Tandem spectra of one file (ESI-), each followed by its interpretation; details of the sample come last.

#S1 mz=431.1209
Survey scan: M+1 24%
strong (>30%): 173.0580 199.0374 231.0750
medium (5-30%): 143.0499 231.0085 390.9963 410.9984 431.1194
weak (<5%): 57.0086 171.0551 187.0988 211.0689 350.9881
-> Formula candidates: C19H19N4O8- (score 0.39, explains 63%). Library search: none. Eluted at 975 s.

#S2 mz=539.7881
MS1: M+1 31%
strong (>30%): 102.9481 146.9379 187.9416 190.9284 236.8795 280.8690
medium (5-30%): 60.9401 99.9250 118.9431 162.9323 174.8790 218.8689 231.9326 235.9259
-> Reads as inorganic or metal-containing ion. Eluted at 975 s.

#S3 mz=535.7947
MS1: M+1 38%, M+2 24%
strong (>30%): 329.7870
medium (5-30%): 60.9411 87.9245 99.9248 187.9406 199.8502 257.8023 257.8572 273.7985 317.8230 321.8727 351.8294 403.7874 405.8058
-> Reads as inorganic or metal-containing ion. Eluted at 977 s.

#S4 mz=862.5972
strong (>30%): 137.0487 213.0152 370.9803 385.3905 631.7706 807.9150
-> Tentative composition C49H85NO9P-. The spectrum may be mixed. Eluted at 986 s.

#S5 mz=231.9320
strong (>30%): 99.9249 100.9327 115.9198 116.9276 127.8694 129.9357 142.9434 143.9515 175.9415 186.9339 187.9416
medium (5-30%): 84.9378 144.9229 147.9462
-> Reads as inorganic or metal-containing ion. Eluted at 992 s.

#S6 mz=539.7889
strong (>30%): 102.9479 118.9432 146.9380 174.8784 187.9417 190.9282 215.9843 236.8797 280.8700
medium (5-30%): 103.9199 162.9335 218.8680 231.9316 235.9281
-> Reads as inorganic or metal-containing ion. Eluted at 997 s.

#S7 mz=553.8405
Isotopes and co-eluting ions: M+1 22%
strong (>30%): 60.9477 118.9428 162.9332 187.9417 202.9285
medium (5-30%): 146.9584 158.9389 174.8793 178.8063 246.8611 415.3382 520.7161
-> Reads as inorganic or metal-containing ion. Eluted at 1001 s.

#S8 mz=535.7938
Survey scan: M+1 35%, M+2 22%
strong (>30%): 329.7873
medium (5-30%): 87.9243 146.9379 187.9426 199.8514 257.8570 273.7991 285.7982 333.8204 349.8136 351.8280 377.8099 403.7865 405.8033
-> Reads as inorganic or metal-containing ion. Eluted at 1010 s.

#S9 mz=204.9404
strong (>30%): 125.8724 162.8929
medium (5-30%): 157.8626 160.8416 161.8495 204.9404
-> Reads as inorganic or metal-containing ion. Eluted at 1014 s.

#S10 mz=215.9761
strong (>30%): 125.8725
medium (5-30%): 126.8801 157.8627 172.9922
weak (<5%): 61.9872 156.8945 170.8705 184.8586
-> Reads as inorganic or metal-containing ion. The spectrum may be mixed. Eluted at 1019 s.

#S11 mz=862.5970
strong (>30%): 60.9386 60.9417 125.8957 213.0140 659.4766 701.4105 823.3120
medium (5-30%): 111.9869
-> Tentative composition C49H85NO9P-. The spectrum may be mixed. Eluted at 1021 s.

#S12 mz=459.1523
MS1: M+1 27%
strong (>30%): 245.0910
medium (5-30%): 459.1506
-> Formula candidates: C21H23N4O8- (score 0.23, explains 63%). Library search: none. Eluted at 1032 s.

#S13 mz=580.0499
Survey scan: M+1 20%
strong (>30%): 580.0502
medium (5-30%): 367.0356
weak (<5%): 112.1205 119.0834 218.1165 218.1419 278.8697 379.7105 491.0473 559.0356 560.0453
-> Losses from the precursor: HF to 560.0453. Small ions: 119.0834 C4H11N2O2-. Formula: undetermined. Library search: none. Eluted at 1033 s.

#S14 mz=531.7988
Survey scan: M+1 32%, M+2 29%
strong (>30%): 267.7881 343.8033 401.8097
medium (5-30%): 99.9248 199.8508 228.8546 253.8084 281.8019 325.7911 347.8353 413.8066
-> Reads as inorganic or metal-containing ion. Eluted at 1039 s.

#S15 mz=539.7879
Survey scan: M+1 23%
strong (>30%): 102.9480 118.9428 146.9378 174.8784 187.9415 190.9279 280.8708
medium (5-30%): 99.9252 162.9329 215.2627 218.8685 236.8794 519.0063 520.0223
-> Reads as inorganic or metal-containing ion. Eluted at 1042 s.

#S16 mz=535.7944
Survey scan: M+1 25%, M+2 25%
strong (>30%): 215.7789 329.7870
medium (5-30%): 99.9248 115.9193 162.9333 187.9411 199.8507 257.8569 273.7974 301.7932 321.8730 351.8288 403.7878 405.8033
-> Reads as inorganic or metal-containing ion. Eluted at 1043 s.

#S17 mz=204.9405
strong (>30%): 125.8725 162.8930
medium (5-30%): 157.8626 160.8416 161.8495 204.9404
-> Reads as inorganic or metal-containing ion. Eluted at 1047 s.

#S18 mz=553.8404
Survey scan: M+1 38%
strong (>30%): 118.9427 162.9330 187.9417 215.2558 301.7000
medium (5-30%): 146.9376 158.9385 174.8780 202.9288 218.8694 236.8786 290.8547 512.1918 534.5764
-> Reads as inorganic or metal-containing ion. Eluted at 1049 s.

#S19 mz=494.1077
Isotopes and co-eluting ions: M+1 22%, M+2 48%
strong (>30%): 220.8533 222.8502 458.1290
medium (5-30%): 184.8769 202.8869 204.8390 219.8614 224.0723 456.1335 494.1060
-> Reads as inorganic or metal-containing ion. Eluted at 1052 s.

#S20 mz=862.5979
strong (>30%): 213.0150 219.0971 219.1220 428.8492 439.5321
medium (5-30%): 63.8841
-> Tentative composition C49H85NO9P-. The spectrum may be mixed. Eluted at 1054 s.

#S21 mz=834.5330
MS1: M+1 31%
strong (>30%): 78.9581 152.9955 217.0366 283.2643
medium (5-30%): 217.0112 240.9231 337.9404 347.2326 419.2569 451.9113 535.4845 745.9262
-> C46H77NO10P-; most likely C46H78NO10P as [M-H]-. No structure assigned. Likely class: Glycerophospholipids. A better scan would help confirm this. Eluted at 1063 s.
Annotated peaks: 419.2569 = C21H40O6P-; 283.2643 = C18H35O2-; 217.0366 = C8H9O7-; 152.9955 = C3H6O5P-

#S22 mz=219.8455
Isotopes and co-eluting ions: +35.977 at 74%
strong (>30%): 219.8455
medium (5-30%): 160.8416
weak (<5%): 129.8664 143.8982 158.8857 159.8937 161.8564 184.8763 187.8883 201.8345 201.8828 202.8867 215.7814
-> Reads as inorganic or metal-containing ion. Eluted at 1079 s.

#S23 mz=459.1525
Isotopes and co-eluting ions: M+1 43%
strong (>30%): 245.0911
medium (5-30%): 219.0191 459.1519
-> Formula candidates: C21H23N4O8- (score 0.42, explains 67%). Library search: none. Eluted at 1079 s.

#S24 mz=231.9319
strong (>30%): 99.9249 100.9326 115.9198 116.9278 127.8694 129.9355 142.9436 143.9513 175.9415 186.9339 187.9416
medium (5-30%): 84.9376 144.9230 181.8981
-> Reads as inorganic or metal-containing ion. Eluted at 1095 s.

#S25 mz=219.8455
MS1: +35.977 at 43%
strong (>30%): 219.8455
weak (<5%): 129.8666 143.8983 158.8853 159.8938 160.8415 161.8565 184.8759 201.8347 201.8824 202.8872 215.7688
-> Reads as inorganic or metal-containing ion. Eluted at 1113 s.

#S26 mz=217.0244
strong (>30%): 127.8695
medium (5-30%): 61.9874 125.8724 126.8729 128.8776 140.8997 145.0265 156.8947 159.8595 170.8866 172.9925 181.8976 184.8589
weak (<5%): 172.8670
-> Reads as inorganic or metal-containing ion. The spectrum may be mixed. Eluted at 1128 s.

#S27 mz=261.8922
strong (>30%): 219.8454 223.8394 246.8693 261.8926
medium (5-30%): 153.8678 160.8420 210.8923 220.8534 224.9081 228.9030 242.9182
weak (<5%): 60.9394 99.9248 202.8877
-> Reads as inorganic or metal-containing ion. Eluted at 1131 s.

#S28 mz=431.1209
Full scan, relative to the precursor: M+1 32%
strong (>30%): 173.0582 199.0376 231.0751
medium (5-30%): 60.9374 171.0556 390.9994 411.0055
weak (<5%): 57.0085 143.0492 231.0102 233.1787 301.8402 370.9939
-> Formula candidates: C19H19N4O8- (score 0.30, explains 60%). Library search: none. Eluted at 1135 s.

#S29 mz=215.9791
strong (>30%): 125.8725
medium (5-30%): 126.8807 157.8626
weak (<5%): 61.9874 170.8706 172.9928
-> Reads as inorganic or metal-containing ion. The spectrum may be mixed. Eluted at 1135 s.

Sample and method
Source: Danio rerio
Mass spectrometer: Thermo Q Exactive HF-X Orbitrap
Genotype: wild type
Material: muscle
Time: 4 weeks
Method: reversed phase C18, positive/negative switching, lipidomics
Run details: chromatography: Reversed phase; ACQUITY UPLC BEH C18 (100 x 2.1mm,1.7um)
Study: Lipidomics of Tango2 Deficient and Wildtype Zebrafish Muscle Tissue
